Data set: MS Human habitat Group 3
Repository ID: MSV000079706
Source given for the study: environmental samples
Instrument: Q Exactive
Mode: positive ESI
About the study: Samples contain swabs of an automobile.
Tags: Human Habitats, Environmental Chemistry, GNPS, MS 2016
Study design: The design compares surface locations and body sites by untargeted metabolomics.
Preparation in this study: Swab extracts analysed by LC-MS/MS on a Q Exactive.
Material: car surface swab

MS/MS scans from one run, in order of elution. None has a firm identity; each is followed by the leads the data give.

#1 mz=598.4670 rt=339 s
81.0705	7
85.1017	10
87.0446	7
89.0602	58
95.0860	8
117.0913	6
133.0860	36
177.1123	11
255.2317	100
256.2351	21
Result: Tentative formulas, best first: C34H64NO7+ (score 0.78, explains 87%). Under C34H64NO7+: assigned ions: 255.2317 C16H31O2+, 117.0913 C6H13O2+, 95.0860 C7H11+, 87.0446 C4H7O2+, 85.1017 C6H13+, 81.0705 C6H9+. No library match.

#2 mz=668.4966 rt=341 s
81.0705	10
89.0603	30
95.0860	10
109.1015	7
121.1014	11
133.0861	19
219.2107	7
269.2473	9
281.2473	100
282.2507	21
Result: Ion C34H70NO11+, likely [M+NH4]+ of C34H66O11; structure open.
Possible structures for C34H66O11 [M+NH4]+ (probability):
- CCCCCCC=CCCCCCCCC(=O)OCCOCCOCCOCCOCCOCCOCCOCCOCCO (in silico), p=0.20
- not listed, p=0.80
Peaks:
- m/z 81.0705 C6H9+
- m/z 89.0603 C4H9O2+
- m/z 95.0860 C7H11+
- m/z 109.1015 C8H13+
- m/z 133.0861 C6H13O3+
- m/z 219.2107 C16H27+
- m/z 269.2473 C17H33O2+
- m/z 281.2473 C18H33O2+

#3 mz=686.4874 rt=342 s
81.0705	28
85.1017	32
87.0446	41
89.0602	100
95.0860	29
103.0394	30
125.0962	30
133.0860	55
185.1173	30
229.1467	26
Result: Fragments with one fitting formula: 133.0860 C6H13O3+, 103.0394 C4H7O3+, 95.0860 C7H11+, 89.0602 C4H9O2+, 87.0446 C4H7O2+, 85.1017 C6H13+, 81.0705 C6H9+. Formula: undetermined. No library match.

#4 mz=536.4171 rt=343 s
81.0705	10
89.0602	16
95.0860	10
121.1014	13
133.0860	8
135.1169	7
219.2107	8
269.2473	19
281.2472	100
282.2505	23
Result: Ion C28H58NO8+, likely [M+NH4]+ of C28H54O8; structure open.
Possible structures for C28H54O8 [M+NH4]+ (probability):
- CCCCCCC=CCCCCCCCC(=O)OCCOCCOCCOCCOCCOCCO (in silico), p=0.20
- not listed, p=0.80
Peaks:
- m/z 81.0705 C6H9+
- m/z 95.0860 C7H11+
- m/z 135.1169 C10H15+
- m/z 219.2107 C16H27+
- m/z 269.2473 C17H33O2+
- m/z 281.2472 C18H33O2+

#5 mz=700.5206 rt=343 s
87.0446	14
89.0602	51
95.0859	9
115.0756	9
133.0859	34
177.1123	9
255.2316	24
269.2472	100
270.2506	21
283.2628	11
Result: Ion C35H74NO12+, likely [M+NH4]+ of C35H70O12; structure open.
Possible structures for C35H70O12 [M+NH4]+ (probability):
- CCCCCCCCCCCCCCC(=O)OCCOCCOCCOCCOCCOCCOCCOCCOCCOCCO (in silico), p=0.16
- CC(C)CCCCCCCCCCCC(=O)OCCOCCOCCOCCOCCOCCOCCOCCOCCOCCO (in silico), p=0.03
- not listed, p=0.81
Peaks:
- m/z 87.0446 C4H7O2+
- m/z 89.0602 C4H9O2+
- m/z 95.0859 C7H11+
- m/z 115.0756 C6H11O2+
- m/z 133.0859 C6H13O3+
- m/z 177.1123 C8H17O4+
- m/z 255.2316 C16H31O2+
- m/z 269.2472 C17H33O2+
- m/z 283.2628 C18H35O2+

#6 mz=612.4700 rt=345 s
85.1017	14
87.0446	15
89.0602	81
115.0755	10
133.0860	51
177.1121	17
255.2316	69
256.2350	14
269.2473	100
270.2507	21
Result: Ion C31H66NO10+, likely [M+NH4]+ of C31H62O10; structure open. A better scan would help confirm this.
Possible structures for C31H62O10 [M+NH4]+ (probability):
- CCCCCCCCCCCCCCC(=O)OCCOCCOCCOCCOCCOCCOCCOCCO (in silico), p=0.13
- not listed, p=0.87
Peaks:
- m/z 85.1017 C6H13+
- m/z 87.0446 C4H7O2+
- m/z 89.0602 C4H9O2+
- m/z 115.0755 C6H11O2+
- m/z 133.0860 C6H13O3+
- m/z 177.1121 C8H17O4+
- m/z 255.2316 C16H31O2+
- m/z 269.2473 C17H33O2+

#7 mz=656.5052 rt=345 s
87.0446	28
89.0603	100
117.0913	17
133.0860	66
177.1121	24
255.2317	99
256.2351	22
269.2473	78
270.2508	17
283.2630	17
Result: Fragments with one fitting formula: 133.0860 C6H13O3+, 117.0913 C6H13O2+, 89.0603 C4H9O2+, 87.0446 C4H7O2+. Formula: undetermined. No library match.

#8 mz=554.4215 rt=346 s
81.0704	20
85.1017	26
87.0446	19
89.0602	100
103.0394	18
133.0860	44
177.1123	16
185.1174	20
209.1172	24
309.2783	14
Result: Fragments with one fitting formula: 133.0860 C6H13O3+, 103.0394 C4H7O3+, 89.0602 C4H9O2+, 87.0446 C4H7O2+, 85.1017 C6H13+, 81.0704 C6H9+. Formula: undetermined. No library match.

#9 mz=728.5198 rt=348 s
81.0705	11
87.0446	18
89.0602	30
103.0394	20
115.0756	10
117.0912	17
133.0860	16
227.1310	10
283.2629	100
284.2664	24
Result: Fragments with one fitting formula: 133.0860 C6H13O3+, 117.0912 C6H13O2+, 115.0756 C6H11O2+, 103.0394 C4H7O3+, 89.0602 C4H9O2+, 87.0446 C4H7O2+, 81.0705 C6H9+. Formula: undetermined. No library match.

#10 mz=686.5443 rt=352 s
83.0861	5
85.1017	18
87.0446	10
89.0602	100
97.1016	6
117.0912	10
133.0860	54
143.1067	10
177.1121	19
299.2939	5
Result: [M+NH4]+ of C35H72O11; a weak lead is CCCCCCCCCCCCCCCOCCOCCOCCOCCOCCOCCOCCOCCOCCOCCO or something close to it. Class: Organooxygen compounds.
Possible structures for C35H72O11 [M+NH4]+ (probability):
- CCCCCCCCCCCCCCCOCCOCCOCCOCCOCCOCCOCCOCCOCCOCCO, p=0.40
- not listed, p=0.60
Peaks:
- m/z 83.0861 C6H11+
- m/z 85.1017 C6H13+
- m/z 87.0446 C4H7O2+
- m/z 89.0602 C4H9O2+
- m/z 97.1016 C7H13+
- m/z 117.0912 C6H13O2+
- m/z 133.0860 C6H13O3+
- m/z 143.1067 C8H15O2+
- m/z 177.1121 C8H17O4+
- m/z 299.2939 C19H39O2+

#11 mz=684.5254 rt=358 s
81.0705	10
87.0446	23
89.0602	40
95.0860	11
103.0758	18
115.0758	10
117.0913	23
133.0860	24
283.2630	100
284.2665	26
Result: [M+NH4]+ of C35H70O11; a weak lead is CCCCCCCCCCCCCCCC(=O)OCCOCCOCCOCCOCCOCCOCCOCCOCCOC or something close to it.
Possible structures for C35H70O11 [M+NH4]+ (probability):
- CCCCCCCCCCCCCCCC(=O)OCCOCCOCCOCCOCCOCCOCCOCCOCCOC, p=0.59
- not listed, p=0.41
Peaks:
- m/z 81.0705 C6H9+
- m/z 87.0446 C4H7O2+
- m/z 89.0602 C4H9O2+
- m/z 95.0860 C7H11+
- m/z 103.0758 C5H11O2+
- m/z 115.0758 C6H11O2+
- m/z 117.0913 C6H13O2+
- m/z 133.0860 C6H13O3+
- m/z 283.2630 C18H35O2+

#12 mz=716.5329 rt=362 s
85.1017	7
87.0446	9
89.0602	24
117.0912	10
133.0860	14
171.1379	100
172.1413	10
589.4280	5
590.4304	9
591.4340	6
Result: Fragments with one fitting formula: 133.0860 C6H13O3+, 117.0912 C6H13O2+, 89.0602 C4H9O2+, 87.0446 C4H7O2+, 85.1017 C6H13+. Tentative formulas, best first: C39H74NO10+ (score 0.10, explains 85%). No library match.

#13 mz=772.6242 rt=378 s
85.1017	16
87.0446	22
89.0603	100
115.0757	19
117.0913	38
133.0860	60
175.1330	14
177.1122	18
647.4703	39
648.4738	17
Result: Fragments with one fitting formula: 133.0860 C6H13O3+, 117.0913 C6H13O2+, 115.0757 C6H11O2+, 89.0603 C4H9O2+, 87.0446 C4H7O2+, 85.1017 C6H13+. Formula: undetermined. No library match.

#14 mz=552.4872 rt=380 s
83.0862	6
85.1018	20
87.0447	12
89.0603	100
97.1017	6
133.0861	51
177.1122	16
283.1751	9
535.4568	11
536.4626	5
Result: Fragments with one fitting formula: 133.0861 C6H13O3+, 97.1017 C7H13+, 89.0603 C4H9O2+, 87.0447 C4H7O2+, 85.1018 C6H13+, 83.0862 C6H11+. Formula: undetermined. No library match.

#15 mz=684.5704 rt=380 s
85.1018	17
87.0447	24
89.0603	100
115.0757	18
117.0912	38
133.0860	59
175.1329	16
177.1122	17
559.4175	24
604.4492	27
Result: Fragments with one fitting formula: 133.0860 C6H13O3+, 117.0912 C6H13O2+, 115.0757 C6H11O2+, 89.0603 C4H9O2+, 87.0447 C4H7O2+, 85.1018 C6H13+. Formula: undetermined. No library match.

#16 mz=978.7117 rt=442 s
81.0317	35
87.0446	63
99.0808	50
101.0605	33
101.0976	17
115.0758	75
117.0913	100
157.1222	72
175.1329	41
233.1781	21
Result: Fragments with one fitting formula: 157.1222 C9H17O2+, 117.0913 C6H13O2+, 115.0758 C6H11O2+, 101.0605 C5H9O2+, 99.0808 C6H11O+, 87.0446 C4H7O2+. Formula: undetermined. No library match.

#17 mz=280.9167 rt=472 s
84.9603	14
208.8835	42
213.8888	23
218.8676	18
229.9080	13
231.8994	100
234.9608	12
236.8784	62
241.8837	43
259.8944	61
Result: Reads as inorganic or metal-containing ion.

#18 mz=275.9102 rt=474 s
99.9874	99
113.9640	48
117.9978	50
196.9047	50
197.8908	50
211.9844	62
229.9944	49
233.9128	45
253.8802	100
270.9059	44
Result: Reads as inorganic or metal-containing ion.

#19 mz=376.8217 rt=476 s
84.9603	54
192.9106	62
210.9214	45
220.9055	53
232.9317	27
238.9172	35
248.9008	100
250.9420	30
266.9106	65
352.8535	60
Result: Reads as inorganic or metal-containing ion.

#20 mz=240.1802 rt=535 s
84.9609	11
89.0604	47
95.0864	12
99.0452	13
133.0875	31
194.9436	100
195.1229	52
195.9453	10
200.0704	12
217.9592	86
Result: Ion C10H26NO5+, likely [M+NH4]+ of C10H22O5; structure open. Much of the strong signal is not assigned to this ion.
